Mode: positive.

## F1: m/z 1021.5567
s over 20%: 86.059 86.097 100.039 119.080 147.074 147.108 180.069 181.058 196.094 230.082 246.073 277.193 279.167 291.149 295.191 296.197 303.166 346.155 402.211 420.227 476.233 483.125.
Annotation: Small ions: 147.074 C5H11N2O3+, 86.097 C5H12N+, 86.059 C4H8NO+. Observed at 1524 s.

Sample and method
Source: Nocardia sp.
Instrument: 6530A Q-TOF LC/MS
Sample: strain: CC227C; latitude and longitude as deposited: 26.59 N, 102.03 W
Title: Mexican Actinobacterial Isolates
Repository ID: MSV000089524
